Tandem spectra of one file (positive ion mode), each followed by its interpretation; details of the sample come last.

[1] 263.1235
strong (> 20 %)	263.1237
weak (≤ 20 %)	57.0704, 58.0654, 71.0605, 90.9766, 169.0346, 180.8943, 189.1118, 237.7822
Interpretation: Not annotated. Retention time: 11.2 min.

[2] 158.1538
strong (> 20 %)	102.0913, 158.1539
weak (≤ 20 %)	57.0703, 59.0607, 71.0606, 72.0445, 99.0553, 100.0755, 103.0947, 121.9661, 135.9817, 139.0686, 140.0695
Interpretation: C9H20NO+; most likely C9H19NO as [M+H]+. No structure assigned. This scan alone may not settle the call. Retention time: 11.2 min.
Candidates for C9H19NO [M+H]+, with the chance of each: N,N-dibutylformamide, CCCCN(C=O)CCCC (18%); N-(2-methylpropyl)pentanamide, CCCCC(=O)NCC(C)C (4%); other (78%)
Peak assignments: 158.1539 = precursor; 102.0913 = C5H12NO+ (loss of C4H8); 100.0755 = C5H10NO+ (loss of C4H10); 72.0445 = C3H6NO+ (loss of C6H14); 57.0703 = C4H9+ (loss of C5H11NO)

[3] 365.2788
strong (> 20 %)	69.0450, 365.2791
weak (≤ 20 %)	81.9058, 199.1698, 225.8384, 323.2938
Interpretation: Tentative composition C21H37N2O3+. Retention time: 11.2 min.
Peak assignments: 365.2791 = precursor; 199.1698 = C12H23O2+ (loss of C9H14N2O); 69.0450 = C3H5N2+

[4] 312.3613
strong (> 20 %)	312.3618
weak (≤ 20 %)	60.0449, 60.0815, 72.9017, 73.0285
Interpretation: Tentative composition C21H46N+. Retention time: 11.2 min.

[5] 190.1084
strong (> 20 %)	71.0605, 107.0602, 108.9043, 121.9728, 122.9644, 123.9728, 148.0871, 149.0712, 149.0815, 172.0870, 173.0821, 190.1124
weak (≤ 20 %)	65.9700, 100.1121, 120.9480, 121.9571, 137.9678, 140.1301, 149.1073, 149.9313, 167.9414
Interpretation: Tentative composition C9H12N5+. This spectrum alone may not be enough to confirm it. Retention time: 11.2 min.

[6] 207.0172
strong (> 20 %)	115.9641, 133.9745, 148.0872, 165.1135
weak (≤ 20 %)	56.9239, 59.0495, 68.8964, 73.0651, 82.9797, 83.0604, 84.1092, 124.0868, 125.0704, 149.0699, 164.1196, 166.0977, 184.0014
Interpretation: Reads as inorganic or metal-containing ion. This scan alone may not settle the call. Retention time: 11.3 min.

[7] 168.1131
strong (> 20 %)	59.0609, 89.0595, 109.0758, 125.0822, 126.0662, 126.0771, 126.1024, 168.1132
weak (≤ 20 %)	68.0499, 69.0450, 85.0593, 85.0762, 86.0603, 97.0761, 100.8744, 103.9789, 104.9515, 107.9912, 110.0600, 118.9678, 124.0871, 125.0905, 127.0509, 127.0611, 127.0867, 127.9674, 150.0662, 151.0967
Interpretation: Composition C8H14N3O+; not identified further. Retention time: 11.3 min.
Peak assignments: 168.1132 = precursor; 127.0867 = C6H11N2O+ (loss of C2H3N); 126.1024 = C6H12N3+ (loss of C2H2O); 126.0662 = C5H8N3O+ (loss of C3H6); 124.0871 = C6H10N3+ (loss of C2H4O); 110.0600 = C6H8NO+ (loss of C2H6N2); 109.0758 = C6H9N2+ (loss of C2H5NO); 97.0761 = C5H9N2+ (loss of C3H5NO); 86.0603 = C4H8NO+ (loss of C4H6N2); 85.0762 = C4H9N2+ (loss of C4H5NO); 69.0450 = C3H5N2+ (loss of C5H9NO); 68.0499 = C4H6N+ (loss of C4H8N2O); 59.0609 = C2H7N2+ (loss of C6H7NO)

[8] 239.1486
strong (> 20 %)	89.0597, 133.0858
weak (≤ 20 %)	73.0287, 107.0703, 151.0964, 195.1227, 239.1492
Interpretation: [M+H]+ of C10H22O6; probably pentaethylene glycol, OCCOCCOCCOCCOCCO or a near isomer. Likely class: Organooxygen compounds. Retention time: 11.3 min.
Candidates for C10H22O6 [M+H]+, with the chance of each: pentaethylene glycol, OCCOCCOCCOCCOCCO (45%); other (55%)
Peak assignments: 239.1492 = precursor; 195.1227 = C8H19O5+ (loss of C2H4O); 133.0858 = C6H13O3+ (loss of C4H10O3); 89.0597 = C4H9O2+ (loss of C6H14O4); 73.0287 = C3H5O2+ (loss of C7H18O4)

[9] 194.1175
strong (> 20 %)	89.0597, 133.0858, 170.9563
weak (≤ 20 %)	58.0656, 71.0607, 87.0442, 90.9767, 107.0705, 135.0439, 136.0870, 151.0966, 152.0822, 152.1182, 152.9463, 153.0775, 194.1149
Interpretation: Tentative composition C11H16NO2+. Retention time: 11.3 min.
Peak assignments: 135.0439 = C8H7O2+ (loss of C3H9N)

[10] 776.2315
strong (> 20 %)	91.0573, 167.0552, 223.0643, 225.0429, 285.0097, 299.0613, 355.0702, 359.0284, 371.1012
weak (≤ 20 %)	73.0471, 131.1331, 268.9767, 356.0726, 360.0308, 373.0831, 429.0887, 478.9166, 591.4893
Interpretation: Reads as siloxane background ion. Retention time: 11.4 min.

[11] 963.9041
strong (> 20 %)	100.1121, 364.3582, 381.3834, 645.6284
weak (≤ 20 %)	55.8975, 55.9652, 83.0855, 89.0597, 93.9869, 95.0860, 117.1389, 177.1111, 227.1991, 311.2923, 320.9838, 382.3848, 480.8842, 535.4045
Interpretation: Unknown. Retention time: 11.4 min.

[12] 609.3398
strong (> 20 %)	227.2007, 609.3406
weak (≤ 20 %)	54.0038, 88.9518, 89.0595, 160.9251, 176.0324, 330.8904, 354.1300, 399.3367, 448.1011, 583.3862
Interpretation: [M+Na]+ of C34H50O8, probably Cc1cc(CCC(=O)OCCOCCOCCOC(=O)CCc2cc(C)c(O)c(C(C)(C)C)c2)cc(C(C)(C)C)c1O. Likely class: Benzene and substituted derivatives. This ion alone may not settle the call. Retention time: 11.4 min.
Peak assignments: 609.3406 = precursor; 227.2007 = C14H27O2+

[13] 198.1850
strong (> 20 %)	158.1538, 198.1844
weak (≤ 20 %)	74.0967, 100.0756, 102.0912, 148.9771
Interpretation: C12H24NO+; most likely C12H23NO as [M+H]+. No structure assigned. Retention time: 11.4 min.
Peak assignments: 198.1844 = precursor; 158.1538 = C9H20NO+ (loss of C3H4); 102.0912 = C5H12NO+ (loss of C7H12); 100.0756 = C5H10NO+ (loss of C7H14); 74.0967 = C4H12N+ (loss of C8H12O)

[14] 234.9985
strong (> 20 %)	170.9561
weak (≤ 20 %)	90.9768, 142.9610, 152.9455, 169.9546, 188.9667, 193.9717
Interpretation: Reads as inorganic or metal-containing ion. Retention time: 11.5 min.

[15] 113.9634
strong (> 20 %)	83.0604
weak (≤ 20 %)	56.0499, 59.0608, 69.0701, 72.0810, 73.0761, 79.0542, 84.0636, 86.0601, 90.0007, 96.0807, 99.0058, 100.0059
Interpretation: Not annotated. Retention time: 11.6 min.

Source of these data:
Acquired on: Q Exactive
Sample: method: Luna 1.6 um C18 PS; run type: blank
Study: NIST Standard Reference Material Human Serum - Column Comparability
